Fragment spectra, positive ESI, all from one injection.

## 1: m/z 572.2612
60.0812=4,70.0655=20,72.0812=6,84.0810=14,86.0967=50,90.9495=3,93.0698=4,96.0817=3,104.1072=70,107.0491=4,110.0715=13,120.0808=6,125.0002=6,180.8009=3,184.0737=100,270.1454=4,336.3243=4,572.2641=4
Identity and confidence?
Small ions: 120.0808 C8H10N+, 110.0715 C5H8N3+, 104.1072 C5H14NO+, 86.0967 C5H12N+, 84.0810 C5H10N+, 72.0812 C4H10N+, 70.0655 C4H8N+. Possible markers: 104.1072 (choline), 70.0655 (proline immonium). Ranked ion formulas (unconfirmed): C29H38N3O9+, score 0.10. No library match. RT 208 s.

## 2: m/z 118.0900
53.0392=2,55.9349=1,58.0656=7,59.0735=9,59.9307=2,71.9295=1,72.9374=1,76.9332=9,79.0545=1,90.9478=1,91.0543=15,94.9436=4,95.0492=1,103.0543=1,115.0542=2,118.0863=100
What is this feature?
No confident formula. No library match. RT 220 s.

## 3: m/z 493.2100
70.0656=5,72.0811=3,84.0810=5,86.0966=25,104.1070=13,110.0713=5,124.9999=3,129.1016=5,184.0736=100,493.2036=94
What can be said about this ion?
Small ions: 110.0713 C5H8N3+, 104.1070 C5H14NO+, 86.0966 C5H12N+, 84.0810 C5H10N+, 70.0656 C4H8N+. No confident formula. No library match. RT 174 s.

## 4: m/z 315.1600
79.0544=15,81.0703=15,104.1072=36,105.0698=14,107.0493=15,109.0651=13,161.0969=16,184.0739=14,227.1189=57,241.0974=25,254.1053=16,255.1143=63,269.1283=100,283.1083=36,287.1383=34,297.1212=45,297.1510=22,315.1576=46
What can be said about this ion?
Ion formula probably C19H23O4+. Much of the strong signal is not assigned to this ion. RT 226 s.

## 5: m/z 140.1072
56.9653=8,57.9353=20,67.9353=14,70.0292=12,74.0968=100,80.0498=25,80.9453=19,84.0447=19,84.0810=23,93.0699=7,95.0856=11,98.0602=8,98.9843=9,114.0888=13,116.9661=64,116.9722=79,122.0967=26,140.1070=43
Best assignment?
C8H14NO+; most likely C8H13NO as [M+H]+. No structure assigned. Confidence 0.82. RT 159 s.
Peak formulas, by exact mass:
70.0292: C3H4NO+ loss of C5H10
74.0968: C4H12N+ loss of C4H2O
80.0498: C5H6N+ loss of C3H8O
84.0447: C4H6NO+ loss of C4H8
84.0810: C5H10N+ loss of C3H4O
93.0699: C7H9+ loss of CH5NO
95.0856: C7H11+ loss of CH3NO
98.0602: C5H8NO+ loss of C3H6
122.0967: C8H12N+ loss of H2O
140.1070: precursor

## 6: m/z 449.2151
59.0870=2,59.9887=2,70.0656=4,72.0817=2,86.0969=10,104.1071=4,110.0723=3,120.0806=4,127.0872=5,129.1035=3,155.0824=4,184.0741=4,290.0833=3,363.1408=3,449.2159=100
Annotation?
Small ions: 127.0872 C6H11N2O+, 120.0806 C8H10N+, 104.1071 C5H14NO+, 86.0969 C5H12N+, 70.0656 C4H8N+. Possible markers: 120.0806 (phenylalanine immonium), 104.1071 (choline), 70.0656 (proline immonium). No confident formula. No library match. RT 142 s.

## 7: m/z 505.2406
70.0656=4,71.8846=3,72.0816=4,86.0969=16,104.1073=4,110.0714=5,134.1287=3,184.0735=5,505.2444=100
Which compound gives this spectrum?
Small ions: 134.1287 C5H16N3O+, 110.0714 C5H8N3+, 104.1073 C5H14NO+, 86.0969 C5H12N+, 72.0816 C4H10N+, 70.0656 C4H8N+. Possible markers: 110.0714 (histidine immonium), 104.1073 (choline), 70.0656 (proline immonium). Ranked ion formulas (unconfirmed): C23H33N6O7+, score 0.09. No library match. RT 214 s.

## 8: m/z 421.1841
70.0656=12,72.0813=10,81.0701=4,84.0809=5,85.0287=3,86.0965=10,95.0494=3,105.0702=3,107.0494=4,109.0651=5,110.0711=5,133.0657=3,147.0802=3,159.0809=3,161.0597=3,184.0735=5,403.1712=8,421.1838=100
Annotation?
Small ions: 110.0711 C5H8N3+, 109.0651 C7H9O+, 107.0494 C7H7O+, 105.0702 C8H9+, 95.0494 C6H7O+, 86.0965 C5H12N+, 85.0287 C4H5O2+, 84.0809 C5H10N+, 81.0701 C6H9+, 72.0813 C4H10N+, 70.0656 C4H8N+. Possible markers: 110.0711 (histidine immonium), 84.0809 (lysine or pipecolate immonium), 70.0656 (proline immonium). Ranked ion formulas (unconfirmed): C18H25N6O6+, score 0.18. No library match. RT 189 s.

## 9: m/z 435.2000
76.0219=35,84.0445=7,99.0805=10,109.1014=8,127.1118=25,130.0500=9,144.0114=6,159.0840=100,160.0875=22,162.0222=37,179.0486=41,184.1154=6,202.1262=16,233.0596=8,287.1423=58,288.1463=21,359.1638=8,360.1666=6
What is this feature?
Small ions: 130.0500 C5H8NO3+, 127.1118 C8H15O+, 109.1014 C8H13+, 99.0805 C6H11O+, 84.0445 C4H6NO+. No confident formula. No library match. RT 194 s.

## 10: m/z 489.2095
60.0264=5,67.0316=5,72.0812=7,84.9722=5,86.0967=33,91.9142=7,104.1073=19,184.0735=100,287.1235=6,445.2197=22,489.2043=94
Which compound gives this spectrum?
Precursor loses CO2 to 445.2197. Small ions: 104.1073 C5H14NO+, 86.0967 C5H12N+, 72.0812 C4H10N+. Possible markers: 104.1073 (choline). Ranked ion formulas (unconfirmed): C21H33N2O11+, score 0.12. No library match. RT 225 s.

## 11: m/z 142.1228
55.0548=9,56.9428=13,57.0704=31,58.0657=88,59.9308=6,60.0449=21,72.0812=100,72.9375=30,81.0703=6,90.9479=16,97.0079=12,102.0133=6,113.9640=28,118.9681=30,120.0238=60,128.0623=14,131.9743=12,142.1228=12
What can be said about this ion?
C8H16NO+; most likely C8H15NO as [M+H]+. No structure assigned. Confidence 0.81. RT 163 s.
Peak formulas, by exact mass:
55.0548: C4H7+ loss of C4H9NO
57.0704: C4H9+ loss of C4H7NO
58.0657: C3H8N+ loss of C5H8O
60.0449: C2H6NO+ loss of C6H10
72.0812: C4H10N+ loss of C4H6O
81.0703: C6H9+ loss of C2H7NO
142.1228: precursor

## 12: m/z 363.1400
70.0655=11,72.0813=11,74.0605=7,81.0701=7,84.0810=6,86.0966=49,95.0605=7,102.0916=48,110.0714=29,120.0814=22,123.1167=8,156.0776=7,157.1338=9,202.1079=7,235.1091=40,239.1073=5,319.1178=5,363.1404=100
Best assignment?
Ranked ion formulas (unconfirmed): C14H23N2O9+, score 0.74. The first would be C14H22N2O9 as [M+H]+. Assuming C14H23N2O9+: fragments: 235.1091 C12H15N2O3+, 202.1079 C9H16NO4+, 157.1338 C8H17N2O+, 123.1167 C9H15+, 120.0814 C8H10N+, 102.0916 C5H12NO+, 95.0605 C5H7N2+, 86.0966 C5H12N+, 84.0810 C5H10N+, 81.0701 C6H9+, 74.0605 C3H8NO+, 72.0813 C4H10N+, 70.0655 C4H8N+. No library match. RT 145 s.

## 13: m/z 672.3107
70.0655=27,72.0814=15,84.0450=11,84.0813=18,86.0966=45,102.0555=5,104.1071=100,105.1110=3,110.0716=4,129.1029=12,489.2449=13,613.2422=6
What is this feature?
Ion formula probably C30H52NNaO12P+. This ion alone may not settle the call. Confidence 0.67. RT 192 s.
Peak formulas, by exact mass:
70.0655: C4H8N+
72.0814: C4H10N+
84.0450: C4H6NO+
84.0813: C5H10N+
86.0966: C5H12N+
102.0555: C4H8NO2+
104.1071: C5H14NO+
613.2422: C27H43NaO12P+ loss of C3H9N

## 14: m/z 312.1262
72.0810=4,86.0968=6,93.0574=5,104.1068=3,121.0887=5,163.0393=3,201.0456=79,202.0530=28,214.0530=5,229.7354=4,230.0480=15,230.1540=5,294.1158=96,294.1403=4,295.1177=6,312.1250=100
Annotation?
Precursor loses H2O to 294.1158. Ranked ion formulas (unconfirmed): C15H22NO4S+, score 0.89. The first would be C15H21NO4S as [M+H]+. Assuming C15H22NO4S+: fragment formulas: 294.1158 C15H20NO3S+, 230.1540 C15H20NO+, 230.0480 C9H12NO4S+, 214.0530 C9H12NO3S+, 202.0530 C8H12NO3S+, 86.0968 C5H12N+. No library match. RT 168 s.

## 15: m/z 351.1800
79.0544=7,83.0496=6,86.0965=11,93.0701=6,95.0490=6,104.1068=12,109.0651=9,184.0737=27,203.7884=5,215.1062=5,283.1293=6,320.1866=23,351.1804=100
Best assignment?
Small ions: 109.0651 C7H9O+, 104.1068 C5H14NO+, 93.0701 C7H9+, 86.0965 C5H12N+, 83.0496 C5H7O+, 79.0544 C6H7+. Possible markers: 104.1068 (choline). No confident formula. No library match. RT 195 s.

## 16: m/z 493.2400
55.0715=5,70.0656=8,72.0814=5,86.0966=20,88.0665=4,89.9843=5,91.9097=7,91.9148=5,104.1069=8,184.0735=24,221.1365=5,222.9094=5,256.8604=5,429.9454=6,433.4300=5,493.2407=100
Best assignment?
Small ions: 104.1069 C5H14NO+, 86.0966 C5H12N+, 72.0814 C4H10N+, 70.0656 C4H8N+. Possible markers: 104.1069 (choline), 70.0656 (proline immonium). No confident formula. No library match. RT 205 s.

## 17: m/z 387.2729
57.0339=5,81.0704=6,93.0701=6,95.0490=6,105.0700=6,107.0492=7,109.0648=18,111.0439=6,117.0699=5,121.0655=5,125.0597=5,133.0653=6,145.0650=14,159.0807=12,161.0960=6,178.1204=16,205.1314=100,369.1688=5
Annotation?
Small ions: 121.0655 C8H9O+, 109.0648 C7H9O+, 107.0492 C7H7O+, 105.0700 C8H9+, 93.0701 C7H9+, 81.0704 C6H9+. No confident formula. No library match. RT 202 s.

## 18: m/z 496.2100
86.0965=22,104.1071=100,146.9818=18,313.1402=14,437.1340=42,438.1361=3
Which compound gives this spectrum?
Ion formula probably C22H36NNaO8P+. Likely class: Glycerophospholipids. Confidence 0.56. RT 225 s.
Peak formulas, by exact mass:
86.0965: C5H12N+
104.1071: C5H14NO+
146.9818: C2H5NaO4P+
437.1340: C19H27NaO8P+ loss of C3H9N
Structure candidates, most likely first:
CCC=CC=CC(=O)OCC(COP(=O)(O)OCC[N+](C)(C)C)OC(=O)C=CC=CCC as [M+Na]+, p=0.09
CC(C)=CCc1cc(CCC(=O)OCC(O)COP(=O)([O-])OCC[N+](C)(C)C)ccc1O as [M+Na]+ (in silico), p=0.03
other, p=0.88

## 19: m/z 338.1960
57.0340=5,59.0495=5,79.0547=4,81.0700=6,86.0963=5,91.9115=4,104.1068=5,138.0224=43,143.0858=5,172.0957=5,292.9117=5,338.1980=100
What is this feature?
Small ions: 143.0858 C11H11+, 104.1068 C5H14NO+, 86.0963 C5H12N+, 81.0700 C6H9+, 79.0547 C6H7+, 59.0495 C3H7O+, 57.0340 C3H5O+. No confident formula. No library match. RT 193 s.

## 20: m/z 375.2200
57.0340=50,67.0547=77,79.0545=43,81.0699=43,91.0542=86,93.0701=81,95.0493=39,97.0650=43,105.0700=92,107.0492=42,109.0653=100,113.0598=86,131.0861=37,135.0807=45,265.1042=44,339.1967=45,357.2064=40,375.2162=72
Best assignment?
Small ions: 135.0807 C9H11O+, 131.0861 C10H11+, 113.0598 C6H9O2+, 109.0653 C7H9O+, 107.0492 C7H7O+, 105.0700 C8H9+, 97.0650 C6H9O+, 95.0493 C6H7O+, 93.0701 C7H9+, 91.0542 C7H7+, 81.0699 C6H9+, 79.0545 C6H7+, 67.0547 C5H7+, 57.0340 C3H5O+. Possible markers: 91.0542 (benzyl or tropylium). Ranked ion formulas (unconfirmed): C19H35O5S+, score 0.46. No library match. RT 230 s.

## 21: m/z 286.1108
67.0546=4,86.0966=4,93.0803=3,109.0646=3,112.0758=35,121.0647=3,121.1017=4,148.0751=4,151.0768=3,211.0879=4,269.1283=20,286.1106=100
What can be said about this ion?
Small ions: 121.1017 C9H13+, 112.0758 C6H10NO+, 86.0966 C5H12N+, 67.0546 C5H7+. No confident formula. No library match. RT 168 s.

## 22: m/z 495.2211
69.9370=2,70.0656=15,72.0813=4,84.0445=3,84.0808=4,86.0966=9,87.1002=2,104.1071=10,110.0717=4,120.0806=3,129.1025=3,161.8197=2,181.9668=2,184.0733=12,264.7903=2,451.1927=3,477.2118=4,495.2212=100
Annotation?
Precursor loses H2O to 477.2118. Small ions: 129.1025 C6H13N2O+, 120.0806 C8H10N+, 104.1071 C5H14NO+, 86.0966 C5H12N+, 84.0808 C5H10N+, 84.0445 C4H6NO+, 72.0813 C4H10N+, 70.0656 C4H8N+. Possible markers: 120.0806 (phenylalanine immonium), 104.1071 (choline), 84.0808 (lysine or pipecolate immonium). Ranked ion formulas (unconfirmed): C19H36N4O9P+, score 0.29; C24H32N4NaO6+, score 0.14. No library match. RT 169 s.

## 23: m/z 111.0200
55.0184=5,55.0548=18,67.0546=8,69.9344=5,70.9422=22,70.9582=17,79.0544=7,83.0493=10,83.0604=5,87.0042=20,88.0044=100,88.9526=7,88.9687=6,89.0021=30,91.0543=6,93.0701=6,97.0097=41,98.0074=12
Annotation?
Small ions: 55.0184 C3H3O+. No confident formula. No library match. RT 218 s.

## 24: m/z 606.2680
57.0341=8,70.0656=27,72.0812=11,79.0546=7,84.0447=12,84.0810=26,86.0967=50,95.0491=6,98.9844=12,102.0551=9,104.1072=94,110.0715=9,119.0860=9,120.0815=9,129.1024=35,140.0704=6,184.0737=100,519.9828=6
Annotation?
Small ions: 129.1024 C6H13N2O+, 120.0815 C8H10N+, 119.0860 C9H11+, 110.0715 C5H8N3+, 104.1072 C5H14NO+, 102.0551 C4H8NO2+, 95.0491 C6H7O+, 86.0967 C5H12N+, 84.0810 C5H10N+, 84.0447 C4H6NO+, 79.0546 C6H7+, 72.0812 C4H10N+, 70.0656 C4H8N+, 57.0341 C3H5O+. Possible markers: 104.1072 (choline), 84.0810 (lysine or pipecolate immonium), 70.0656 (proline immonium). No confident formula. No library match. RT 176 s.

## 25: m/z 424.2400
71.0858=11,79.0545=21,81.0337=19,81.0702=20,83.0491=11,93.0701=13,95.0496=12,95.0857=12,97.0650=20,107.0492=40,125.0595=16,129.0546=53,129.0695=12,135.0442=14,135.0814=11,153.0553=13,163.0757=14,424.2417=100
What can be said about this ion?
Small ions: 153.0553 C8H9O3+, 135.0814 C9H11O+, 129.0695 C10H9+, 107.0492 C7H7O+, 97.0650 C6H9O+, 95.0857 C7H11+, 95.0496 C6H7O+, 93.0701 C7H9+, 81.0702 C6H9+, 81.0337 C5H5O+, 79.0545 C6H7+, 71.0858 C5H11+. No confident formula. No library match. RT 232 s.

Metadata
Organism or sample type: Mus musculus
Mass spectrometer: Q Exactive
Preparation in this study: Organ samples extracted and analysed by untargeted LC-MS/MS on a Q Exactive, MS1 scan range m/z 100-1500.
Sex: female
Material: heart
Study: ABX 3D Mouse Plates 22-28
